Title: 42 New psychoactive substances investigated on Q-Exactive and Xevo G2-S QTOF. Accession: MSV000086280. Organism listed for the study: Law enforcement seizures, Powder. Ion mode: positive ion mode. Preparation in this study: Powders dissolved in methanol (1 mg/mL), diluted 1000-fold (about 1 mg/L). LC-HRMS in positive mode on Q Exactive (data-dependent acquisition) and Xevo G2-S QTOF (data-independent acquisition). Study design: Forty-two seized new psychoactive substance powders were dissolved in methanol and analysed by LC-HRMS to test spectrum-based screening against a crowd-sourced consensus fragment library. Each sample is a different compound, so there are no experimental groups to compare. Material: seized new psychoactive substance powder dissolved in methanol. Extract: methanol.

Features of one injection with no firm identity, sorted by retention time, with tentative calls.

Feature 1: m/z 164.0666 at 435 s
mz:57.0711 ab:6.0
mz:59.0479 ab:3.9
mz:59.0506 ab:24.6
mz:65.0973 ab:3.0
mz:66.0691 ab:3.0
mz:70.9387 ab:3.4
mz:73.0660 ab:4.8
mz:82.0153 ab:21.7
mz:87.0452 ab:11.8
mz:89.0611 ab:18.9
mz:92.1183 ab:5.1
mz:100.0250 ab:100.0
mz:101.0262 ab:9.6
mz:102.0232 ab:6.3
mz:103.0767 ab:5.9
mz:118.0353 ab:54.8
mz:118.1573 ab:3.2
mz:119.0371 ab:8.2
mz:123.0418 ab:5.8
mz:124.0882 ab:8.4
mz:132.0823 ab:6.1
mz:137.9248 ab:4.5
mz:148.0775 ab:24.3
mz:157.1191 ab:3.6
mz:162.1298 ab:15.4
Likely magnesium adduct ion: MgC6H10N3O+. A better scan would help confirm this. Estimated probability 0.88.

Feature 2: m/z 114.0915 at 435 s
mz:55.0555 ab:1.4 C4H7+ (C2H5NO lost)
mz:57.0348 ab:0.9
mz:57.0709 ab:0.8
mz:62.0250 ab:1.0
mz:69.0460 ab:3.3
mz:69.0712 ab:4.3 C5H9+ (CH3NO lost)
mz:70.0664 ab:1.8 C4H8N+ (C2H4O lost)
mz:71.0299 ab:27.5
mz:72.0291 ab:2.7
mz:72.0815 ab:7.5 C4H10N+ (C2H2O lost)
mz:73.0298 ab:0.7
mz:74.0972 ab:26.7
mz:79.0556 ab:3.8 C6H7+ (H2O + NH3 lost)
mz:80.0350 ab:9.3
mz:83.0388 ab:1.0
mz:83.0868 ab:1.4
mz:85.0661 ab:1.3 C5H9O+ (CH3N lost)
mz:92.1163 ab:1.4
mz:96.0815 ab:6.9 C6H10N+ (H2O lost)
mz:97.0660 ab:1.1 C6H9O+ (NH3 lost)
mz:98.0977 ab:1.0
mz:105.9841 ab:0.7
mz:114.0917 ab:100.0 precursor
Likely formula C6H11NO ([M+H]+, ion C6H12NO+). Estimated probability 0.98.
Candidates for C6H11NO [M+H]+, with the chance of each: 0.39 Caprolactam, OC1=NCCCCC1 | 0.03 azepan-4-one, O=C1CCCNCC1 | 0.03 2-Acetylpyrrolidine, CC(=O)C1CCCN1 | 0.55 not listed

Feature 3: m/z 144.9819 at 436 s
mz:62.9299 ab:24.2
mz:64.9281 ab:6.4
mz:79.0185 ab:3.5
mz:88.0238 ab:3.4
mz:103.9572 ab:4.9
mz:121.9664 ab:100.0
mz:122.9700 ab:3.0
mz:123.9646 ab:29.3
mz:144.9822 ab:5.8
Likely inorganic or metal-containing ion. Estimated probability 0.80.

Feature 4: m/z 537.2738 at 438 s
mz:123.9819 ab:3.8
mz:162.0913 ab:3.5
mz:204.1384 ab:3.8
mz:221.1401 ab:2.1
mz:222.1485 ab:2.4
mz:236.1645 ab:42.0 C14H22NO2+
mz:237.1679 ab:5.4
mz:260.0468 ab:7.0
mz:268.0404 ab:6.3
mz:270.0549 ab:19.1
mz:271.0594 ab:2.8
mz:272.0534 ab:5.0 C18H10NS+
mz:283.0627 ab:28.7
mz:284.0673 ab:5.7
mz:285.0800 ab:54.3
mz:286.0505 ab:13.2
mz:286.0829 ab:10.1
mz:287.0772 ab:16.7
mz:288.0703 ab:4.6 C15H14NO3S+
mz:298.0862 ab:22.6 C12H16N3O4S+
mz:299.0891 ab:4.3
mz:300.1025 ab:86.7 C12H18N3O4S+
mz:301.0736 ab:8.9
mz:301.1064 ab:15.8
mz:302.1008 ab:25.4 C16H16NO5+
mz:303.0685 ab:2.4
mz:316.0966 ab:30.2
mz:317.0999 ab:5.4
mz:318.1132 ab:100.0 C12H20N3O5S+
mz:319.1157 ab:17.0
mz:320.1107 ab:30.0
mz:339.1142 ab:2.1
mz:341.1286 ab:10.5 C14H21N4O4S+ (C12H20O2 lost)
mz:343.1267 ab:2.8
mz:537.2749 ab:15.4 precursor
Best ion formula, uncertain: C26H41N4O6S+. Estimated probability 0.56.

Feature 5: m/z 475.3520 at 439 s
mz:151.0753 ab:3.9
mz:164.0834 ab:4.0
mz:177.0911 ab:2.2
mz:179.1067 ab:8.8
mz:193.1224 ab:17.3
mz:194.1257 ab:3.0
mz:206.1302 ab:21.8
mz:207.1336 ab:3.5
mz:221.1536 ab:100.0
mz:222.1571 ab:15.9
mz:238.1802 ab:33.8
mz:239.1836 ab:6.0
Tentative formulas, best first: C28H47N2O4+ (score 0.25, explains 95%).

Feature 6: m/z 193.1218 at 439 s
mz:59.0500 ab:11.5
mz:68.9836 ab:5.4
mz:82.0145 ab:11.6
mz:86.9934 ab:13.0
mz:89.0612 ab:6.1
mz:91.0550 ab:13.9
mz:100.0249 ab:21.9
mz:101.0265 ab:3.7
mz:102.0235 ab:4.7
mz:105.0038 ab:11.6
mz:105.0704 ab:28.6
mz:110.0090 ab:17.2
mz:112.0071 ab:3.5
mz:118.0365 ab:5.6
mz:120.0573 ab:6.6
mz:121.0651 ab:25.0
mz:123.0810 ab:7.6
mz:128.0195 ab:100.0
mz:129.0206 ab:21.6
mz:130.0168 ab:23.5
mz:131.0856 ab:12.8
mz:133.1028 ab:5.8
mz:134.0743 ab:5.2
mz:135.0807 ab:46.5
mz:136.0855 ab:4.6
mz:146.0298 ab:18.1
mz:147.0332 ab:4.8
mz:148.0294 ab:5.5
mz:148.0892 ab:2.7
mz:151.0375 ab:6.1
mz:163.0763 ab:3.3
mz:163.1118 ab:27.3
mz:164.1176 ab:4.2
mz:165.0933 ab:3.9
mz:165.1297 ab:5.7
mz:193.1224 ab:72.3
Best ion formula, uncertain: C12H17O2+. May be an in-source fragment. Some main peaks are unassigned, so the spectrum may be mixed.

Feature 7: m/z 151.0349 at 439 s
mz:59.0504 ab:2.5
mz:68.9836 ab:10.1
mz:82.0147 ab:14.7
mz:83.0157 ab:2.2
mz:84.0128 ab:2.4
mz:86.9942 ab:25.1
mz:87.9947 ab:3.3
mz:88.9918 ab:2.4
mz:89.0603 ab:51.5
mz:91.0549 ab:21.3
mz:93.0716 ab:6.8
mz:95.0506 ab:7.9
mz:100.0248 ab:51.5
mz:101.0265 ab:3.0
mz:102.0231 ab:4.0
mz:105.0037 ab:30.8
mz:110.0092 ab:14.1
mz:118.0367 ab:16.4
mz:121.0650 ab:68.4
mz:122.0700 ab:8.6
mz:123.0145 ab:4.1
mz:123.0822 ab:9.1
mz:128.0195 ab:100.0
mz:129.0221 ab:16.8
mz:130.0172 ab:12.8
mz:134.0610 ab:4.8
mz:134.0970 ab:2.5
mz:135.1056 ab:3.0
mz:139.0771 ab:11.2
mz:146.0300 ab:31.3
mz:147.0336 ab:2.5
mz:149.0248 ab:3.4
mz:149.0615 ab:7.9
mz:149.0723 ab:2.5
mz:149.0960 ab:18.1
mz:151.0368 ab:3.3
Likely magnesium adduct ion: MgC5H7N2O2+. A better scan would help confirm this. Estimated probability 0.77.

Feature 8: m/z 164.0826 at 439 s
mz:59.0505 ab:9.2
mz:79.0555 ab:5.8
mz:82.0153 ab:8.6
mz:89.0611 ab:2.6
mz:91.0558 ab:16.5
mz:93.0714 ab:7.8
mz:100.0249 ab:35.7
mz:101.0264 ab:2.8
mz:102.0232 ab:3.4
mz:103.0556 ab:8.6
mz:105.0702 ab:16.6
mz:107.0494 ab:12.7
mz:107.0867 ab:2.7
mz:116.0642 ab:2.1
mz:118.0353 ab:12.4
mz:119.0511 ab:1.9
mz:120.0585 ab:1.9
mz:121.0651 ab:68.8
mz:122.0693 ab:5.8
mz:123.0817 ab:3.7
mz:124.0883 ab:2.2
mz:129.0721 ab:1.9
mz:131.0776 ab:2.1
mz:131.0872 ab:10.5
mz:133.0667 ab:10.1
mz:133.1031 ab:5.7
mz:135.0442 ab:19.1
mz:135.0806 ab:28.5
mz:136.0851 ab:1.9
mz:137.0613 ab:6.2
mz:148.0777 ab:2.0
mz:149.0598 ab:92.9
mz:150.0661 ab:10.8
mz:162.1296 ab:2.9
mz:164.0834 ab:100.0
Low-mass fragments fit 105.0702 C8H9+, 103.0556 C8H7+, 93.0714 C7H9+, 79.0555 C6H7+, 59.0505 C3H7O+.

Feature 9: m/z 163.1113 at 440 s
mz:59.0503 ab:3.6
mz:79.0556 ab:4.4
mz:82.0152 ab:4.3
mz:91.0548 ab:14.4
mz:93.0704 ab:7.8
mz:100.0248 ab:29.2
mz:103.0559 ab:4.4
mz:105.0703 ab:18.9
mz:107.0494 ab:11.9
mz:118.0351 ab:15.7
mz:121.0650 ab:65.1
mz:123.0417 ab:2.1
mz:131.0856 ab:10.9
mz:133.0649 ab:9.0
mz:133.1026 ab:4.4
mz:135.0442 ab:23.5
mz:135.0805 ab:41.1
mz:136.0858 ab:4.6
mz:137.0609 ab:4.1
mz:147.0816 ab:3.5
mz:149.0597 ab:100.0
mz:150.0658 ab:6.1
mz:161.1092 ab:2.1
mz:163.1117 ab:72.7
Precursor loses C2H4 to 135.0805, CH4O to 131.0856, C3H6 to 121.0650, C4H8 to 107.0494. Low-mass fragments fit 105.0703 C8H9+, 93.0704 C7H9+, 91.0548 C7H7+.

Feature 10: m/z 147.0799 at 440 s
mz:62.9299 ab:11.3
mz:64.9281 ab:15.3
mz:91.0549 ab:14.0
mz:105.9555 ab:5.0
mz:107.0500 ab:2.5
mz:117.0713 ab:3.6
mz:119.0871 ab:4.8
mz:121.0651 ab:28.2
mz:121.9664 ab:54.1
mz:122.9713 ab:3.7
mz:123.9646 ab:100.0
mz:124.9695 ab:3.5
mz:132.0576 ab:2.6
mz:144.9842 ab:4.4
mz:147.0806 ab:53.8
Likely inorganic or metal-containing ion. Estimated probability 0.80.

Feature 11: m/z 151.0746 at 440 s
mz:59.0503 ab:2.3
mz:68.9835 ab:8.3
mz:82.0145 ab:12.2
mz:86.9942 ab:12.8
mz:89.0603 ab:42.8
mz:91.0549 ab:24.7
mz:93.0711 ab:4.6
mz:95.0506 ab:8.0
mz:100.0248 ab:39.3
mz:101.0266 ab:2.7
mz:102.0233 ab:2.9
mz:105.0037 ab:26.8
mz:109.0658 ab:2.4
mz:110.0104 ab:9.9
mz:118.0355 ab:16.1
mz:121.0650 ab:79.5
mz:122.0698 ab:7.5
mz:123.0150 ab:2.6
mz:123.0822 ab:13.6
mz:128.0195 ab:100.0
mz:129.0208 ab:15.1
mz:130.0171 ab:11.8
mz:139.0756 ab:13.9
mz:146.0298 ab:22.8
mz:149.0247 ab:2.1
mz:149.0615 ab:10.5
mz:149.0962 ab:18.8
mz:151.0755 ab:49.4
Best ion formula, uncertain: C9H11O2+. Some main peaks are unassigned, so the spectrum may be mixed.

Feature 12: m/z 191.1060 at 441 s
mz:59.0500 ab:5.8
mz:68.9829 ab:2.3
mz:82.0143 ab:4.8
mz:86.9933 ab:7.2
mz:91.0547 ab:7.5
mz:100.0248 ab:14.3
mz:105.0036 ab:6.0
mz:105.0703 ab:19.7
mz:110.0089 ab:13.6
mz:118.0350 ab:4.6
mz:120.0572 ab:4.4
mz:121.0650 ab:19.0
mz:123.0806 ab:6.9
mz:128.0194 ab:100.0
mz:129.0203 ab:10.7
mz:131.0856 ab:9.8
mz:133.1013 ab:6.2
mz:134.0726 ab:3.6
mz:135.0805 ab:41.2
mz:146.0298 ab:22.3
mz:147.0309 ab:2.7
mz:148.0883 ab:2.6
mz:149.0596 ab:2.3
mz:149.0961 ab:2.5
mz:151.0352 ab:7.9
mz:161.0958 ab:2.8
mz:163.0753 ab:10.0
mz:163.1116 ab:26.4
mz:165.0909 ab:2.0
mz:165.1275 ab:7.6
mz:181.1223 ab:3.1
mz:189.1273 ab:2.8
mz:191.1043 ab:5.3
Best ion formula, uncertain: C12H15O2+. May be an in-source fragment. Some main peaks are unassigned, so the spectrum may be mixed.

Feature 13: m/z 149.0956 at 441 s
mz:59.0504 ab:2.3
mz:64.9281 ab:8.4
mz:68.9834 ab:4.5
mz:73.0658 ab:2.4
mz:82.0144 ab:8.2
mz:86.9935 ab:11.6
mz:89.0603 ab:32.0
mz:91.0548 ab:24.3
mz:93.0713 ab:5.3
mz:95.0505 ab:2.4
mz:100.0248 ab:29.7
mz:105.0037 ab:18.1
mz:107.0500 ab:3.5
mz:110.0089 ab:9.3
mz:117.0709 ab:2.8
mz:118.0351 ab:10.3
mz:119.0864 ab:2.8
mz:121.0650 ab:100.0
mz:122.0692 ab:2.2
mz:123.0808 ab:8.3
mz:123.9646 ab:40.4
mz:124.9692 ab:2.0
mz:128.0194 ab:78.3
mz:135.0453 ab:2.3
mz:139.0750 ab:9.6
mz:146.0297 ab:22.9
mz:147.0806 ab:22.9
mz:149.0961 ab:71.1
Likely formula C10H12O ([M+H]+, ion C10H13O+).

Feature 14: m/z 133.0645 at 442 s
mz:70.0855 ab:4.4
mz:71.0269 ab:5.2
mz:71.0305 ab:26.2
mz:73.0662 ab:5.5
mz:74.0250 ab:8.1
mz:79.0552 ab:6.1 C6H7+ (C3H2O lost)
mz:80.0356 ab:8.1
mz:88.0228 ab:8.9
mz:89.0612 ab:8.5
mz:90.9782 ab:25.5
mz:91.0557 ab:33.6 C7H7+ (C2H2O lost)
mz:103.0557 ab:5.4 C8H7+ (CH2O lost)
mz:105.0702 ab:58.2 C8H9+ (CO lost)
mz:119.0507 ab:7.0 C8H7O+ (CH2 lost)
mz:131.0505 ab:7.7
mz:131.0874 ab:7.9
mz:133.0650 ab:100.0 precursor
Likely formula C9H8O ([M+H]+, ion C9H9O+). Estimated probability 0.83.
Candidates for C9H8O [M+H]+, with the chance of each: 0.25 cinnamaldehyde, O=CC=Cc1ccccc1 | 0.06 non-2-en-6,8-diynal, C#CC#CCCC=CC=O | 0.05 2-(2-bicyclo[3.2.0]hepta-3,6-dienylidene)acetaldehyde, O=CC=C1C=CC2C=CC12 | 0.03 1-Indanone, O=C1CCc2ccccc21 | 0.61 not listed

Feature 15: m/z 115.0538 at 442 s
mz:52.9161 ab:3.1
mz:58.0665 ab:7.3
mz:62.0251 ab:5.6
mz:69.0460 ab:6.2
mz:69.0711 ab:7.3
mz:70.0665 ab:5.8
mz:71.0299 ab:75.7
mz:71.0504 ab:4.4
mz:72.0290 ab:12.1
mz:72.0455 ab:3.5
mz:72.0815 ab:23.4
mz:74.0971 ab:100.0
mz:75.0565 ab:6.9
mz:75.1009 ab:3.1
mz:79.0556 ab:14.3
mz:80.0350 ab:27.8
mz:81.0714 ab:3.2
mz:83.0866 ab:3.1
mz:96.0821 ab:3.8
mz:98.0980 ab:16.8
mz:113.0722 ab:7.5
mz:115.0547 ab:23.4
The ion is C9H7+. Another ion of the same compound would help confirm this.

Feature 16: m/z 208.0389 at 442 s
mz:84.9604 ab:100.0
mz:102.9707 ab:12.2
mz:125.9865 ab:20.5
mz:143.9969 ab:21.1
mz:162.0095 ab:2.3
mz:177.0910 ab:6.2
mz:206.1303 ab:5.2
Likely calcium adduct ion: CaC7H10N3O2+. Estimated probability 0.80.
